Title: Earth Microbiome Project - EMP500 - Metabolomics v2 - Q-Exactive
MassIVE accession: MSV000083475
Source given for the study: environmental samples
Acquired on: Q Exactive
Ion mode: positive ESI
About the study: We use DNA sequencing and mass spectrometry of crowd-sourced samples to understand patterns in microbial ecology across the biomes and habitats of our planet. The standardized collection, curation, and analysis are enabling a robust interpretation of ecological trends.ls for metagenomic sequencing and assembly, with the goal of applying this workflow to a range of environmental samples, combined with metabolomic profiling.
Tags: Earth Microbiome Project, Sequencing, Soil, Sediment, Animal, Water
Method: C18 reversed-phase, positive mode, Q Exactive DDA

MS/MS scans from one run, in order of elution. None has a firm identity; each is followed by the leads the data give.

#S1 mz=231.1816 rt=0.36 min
144.102; 100 <C7H14NO2+ loss of C3H9N3>
88.087; 35 <C3H10N3+>
172.096; 4
116.070; 4
70.065; 3
Assignment: C10H23N4O2+; most likely C10H22N4O2 as [M+H]+. No structure assigned. Likely class: Carboxylic acids and derivatives. Estimated probability 0.75.
Chance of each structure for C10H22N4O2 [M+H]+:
  CCOC(=O)C(N)CCCNC(=NC)NC (in silico) 0.10
  CCOC(=O)C(N)CCCN(C)C(N)=NC (in silico) 0.04
  CCCOC(=O)C(N)CCN=C(N)N(C)C 0.03
  other 0.83

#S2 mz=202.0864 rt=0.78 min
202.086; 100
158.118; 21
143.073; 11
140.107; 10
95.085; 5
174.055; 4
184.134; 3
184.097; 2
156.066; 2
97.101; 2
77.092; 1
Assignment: Composition C12H12NO2+; not identified further. A better scan would help confirm this.

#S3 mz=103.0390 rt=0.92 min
103.039; 100 <C4H7O3+ (precursor)>
84.960; 34
85.028; 33 <C4H5O2+ loss of H2O>
57.034; 16 <C3H5O+ loss of CH2O2>
56.965; 13
75.044; 9 <C3H7O2+ loss of CO>
97.008; 3
95.049; 3
71.952; 2
60.958; 2
74.096; 1
58.074; 1
85.084; 1
Assignment: C4H7O3+; most likely C4H6O3 as [M+H]+. No structure assigned. Estimated probability 0.97.
Chance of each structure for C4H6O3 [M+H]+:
  Acetoacetic acid, CC(=O)CC(=O)O 0.06
  O=C1CC(O)CO1 0.06
  3,4-dihydroxybut-3-en-2-one, CC(=O)C(O)=CO 0.05
  other 0.83

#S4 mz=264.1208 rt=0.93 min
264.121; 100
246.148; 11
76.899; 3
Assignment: Composition C12H19NNaO4+; not identified further. This ion alone may not settle the call.

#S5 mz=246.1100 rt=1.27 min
246.111; 100 <C12H17NNaO3+ (precursor)>
85.028; 47 <C4H5O2+>
187.096; 7 <C10H14NNaO+•>
228.140; 7
217.071; 5 <C10H12NNaO3+•>
187.050; 5
193.061; 4
203.093; 4
182.095; 4 <C11H13NNa+ loss of CH2O2 + H2O>
64.899; 4
86.901; 4
128.864; 3
Assignment: C12H17NNaO3+; most likely C12H17NO3 as [M+Na]+. No structure assigned. Estimated probability 0.82.

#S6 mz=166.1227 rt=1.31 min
166.123; 100 <C10H16NO+ (precursor)>
138.055; 15
142.967; 10
120.081; 8 <C8H10N+ loss of C2H6O>
151.099; 7 <C9H13NO+•>
67.055; 7 <C5H7+ loss of C5H9NO>
95.049; 3 <C6H7O+ loss of C4H9N>
150.091; 2 <C9H12NO+ loss of CH4>
121.101; 2
120.089; 2
121.065; 2 <C8H9O+ loss of C2H7N>
138.100; 2
105.034; 2
95.085; 2 <C7H11+ loss of C3H5NO>
107.085; 2 <C8H11+ loss of C2H5NO>
138.091; 1 <C8H12NO+ loss of C2H4>
93.070; 1 <C7H9+ loss of C3H7NO>
124.076; 1 <C7H10NO+ loss of C3H6>
110.060; 1 <C6H8NO+ loss of C4H8>
149.060; 1
124.085; 1
109.101; 1 <C8H13+ loss of C2H3NO>
Assignment: Tentative composition C10H16NO+. Estimated probability 0.85.

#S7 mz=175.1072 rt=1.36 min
101.035; 100 <C3H5N2O2+ loss of C4H10O>
175.108; 28 <C7H15N2O3+ (precursor)>
129.066; 17 <C5H9N2O2+ loss of C2H6O>
73.040; 11 <C2H5N2O+>
58.029; 10 <C2H4NO+>
59.050; 5 <C3H7O+>
104.071; 5 <C4H10NO2+ loss of C3H5NO>
101.071; 4 <C4H9N2O+ loss of C3H6O2>
105.070; 4
119.085; 4
157.101; 3
147.080; 3
133.101; 3
Assignment: C7H15N2O3+; most likely C7H14N2O3 as [M+H]+. No structure assigned. Estimated probability 0.84.
Chance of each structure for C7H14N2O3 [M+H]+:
  4,5-diethoxyimidazolidin-2-one, CCOC1NC(=O)NC1OCC 0.34
  other 0.66

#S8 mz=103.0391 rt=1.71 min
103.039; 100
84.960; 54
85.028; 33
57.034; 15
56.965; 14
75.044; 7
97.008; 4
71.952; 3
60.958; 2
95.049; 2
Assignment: C4H7O3+; most likely C4H6O3 as [M+H]+. No structure assigned.

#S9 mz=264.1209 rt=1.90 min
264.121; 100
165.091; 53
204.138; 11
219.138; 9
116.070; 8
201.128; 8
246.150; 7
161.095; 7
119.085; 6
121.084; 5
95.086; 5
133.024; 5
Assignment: Small ions: 165.091 C10H13O2+, 119.085 C9H11+, 116.070 C5H10NO2+, 95.086 C7H11+.

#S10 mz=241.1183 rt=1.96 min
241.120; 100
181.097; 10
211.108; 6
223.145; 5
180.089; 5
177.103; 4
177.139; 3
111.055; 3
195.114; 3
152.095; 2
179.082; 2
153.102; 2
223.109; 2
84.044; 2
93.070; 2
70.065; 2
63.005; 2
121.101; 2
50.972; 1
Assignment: Losses from the precursor: CH2O to 211.108, CH2O2 to 195.114, C2H4O2 to 181.097, CH2O2 + H2O to 177.103. Small ions: 153.102 C8H13N2O+, 111.055 C5H7N2O+, 93.070 C7H9+, 84.044 C4H6NO+, 70.065 C4H8N+. Possible markers: 84.044 (glutamate or glutamine fragment), 70.065 (proline immonium).

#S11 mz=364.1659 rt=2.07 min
364.167; 100 <C21H22N3O3+ (precursor)>
308.103; 57 <C17H14N3O3+ loss of C4H8>
198.091; 51 <C13H12NO+>
252.102; 35 <C16H14NO2+>
200.107; 33 <C13H14NO+>
196.112; 28 <C14H14N+>
116.071; 26 <C5H10NO2+>
213.115; 19 <C14H15NO+•>
120.081; 13 <C8H10N+>
70.065; 13 <C4H8N+>
230.057; 10 <C11H8N3O3+>
346.159; 9
176.107; 9 <C11H14NO+>
214.123; 9 <C14H16NO+>
182.096; 9 <C13H12N+>
224.108; 7
221.128; 7 <C12H17N2O2+>
165.066; 6 <C8H9N2O2+>
177.883; 6
58.065; 6 <C3H8N+>
157.204; 5
65.083; 4
Assignment: Likely Austamide, CC1(C)C=CN2C(=O)C3=CCCN3C(=O)C2CC12Nc1ccccc1C2=O or a close isomer (C21H21N3O3, [M+H]+). Estimated probability 0.77.
Chance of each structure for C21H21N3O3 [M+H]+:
  Austamide, CC1(C)C=CN2C(=O)C3=CCCN3C(=O)C2CC12Nc1ccccc1C2=O 0.42
  CC(C)=CC1N2C(=O)C3=CCCN3C(=O)C2CC12C(=O)Nc1ccccc12 0.23
  CC1(C)C=CN2C(=O)C3=CCCN3C(=O)C2CC2(O)C1=Nc1ccccc12 0.11
  other 0.24

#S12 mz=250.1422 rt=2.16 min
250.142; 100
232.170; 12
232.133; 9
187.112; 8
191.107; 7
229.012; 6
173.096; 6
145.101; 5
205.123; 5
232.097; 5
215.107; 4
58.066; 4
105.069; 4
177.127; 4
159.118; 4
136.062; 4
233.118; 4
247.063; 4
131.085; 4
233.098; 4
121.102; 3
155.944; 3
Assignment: Small ions: 136.062 C5H6N5+, 131.085 C10H11+, 105.069 C8H9+, 58.066 C3H8N+. Possible markers: 136.062 (protonated adenine).

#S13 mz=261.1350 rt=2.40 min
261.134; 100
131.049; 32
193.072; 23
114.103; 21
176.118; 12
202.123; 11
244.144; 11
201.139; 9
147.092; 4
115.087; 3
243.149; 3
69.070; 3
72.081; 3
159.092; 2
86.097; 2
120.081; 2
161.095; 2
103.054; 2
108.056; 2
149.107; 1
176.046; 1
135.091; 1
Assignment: Tentative formulas, best first: C13H17N4O2+, score 0.74. If right, neutral C13H16N4O2, [M+H]+. Assuming C13H17N4O2+: main product ions: 193.072 C8H9N4O2+, 176.118 C10H14N3+, 176.046 C8H6N3O2+, 159.092 C10H11N2+, 149.107 C9H13N2+, 147.092 C9H11N2+, 135.091 C8H11N2+, 131.049 C9H7O+, 120.081 C8H10N+, 115.087 C5H11N2O+, 114.103 C5H12N3+, 108.056 C5H6N3+, 103.054 C8H7+, 86.097 C5H12N+, 72.081 C4H10N+, 69.070 C5H9+. Losses from the precursor: C5H8 to 193.072.

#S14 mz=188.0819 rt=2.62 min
161.071; 100 <C9H9N2O+ loss of HCN>
188.083; 33 <C10H10N3O+ (precursor)>
170.060; 13
145.076; 9 <C9H9N2+ loss of HNCO>
145.101; 7
114.034; 6
146.060; 4 <C9H8NO+ loss of CH2N2>
143.086; 3
Assignment: C10H10N3O+; most likely C10H9N3O as [M+H]+. No structure assigned. Estimated probability 0.76.

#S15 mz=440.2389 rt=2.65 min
180.102; 100 <C10H14NO2+>
233.150; 32 <C10H21N2O4+>
88.076; 29 <C4H10NO+>
144.065; 28 <C6H10NO3+>
408.113; 20
344.151; 17
221.070; 13 <C14H9N2O+>
223.086; 11 <C14H11N2O+>
204.043; 10
237.066; 8 <C14H9N2O2+>
215.139; 5 <C10H19N2O3+>
100.039; 4
285.032; 4
162.055; 3
124.087; 3
Assignment: Tentative composition C21H34N3O7+. This ion alone may not settle the call. Estimated probability 0.59.
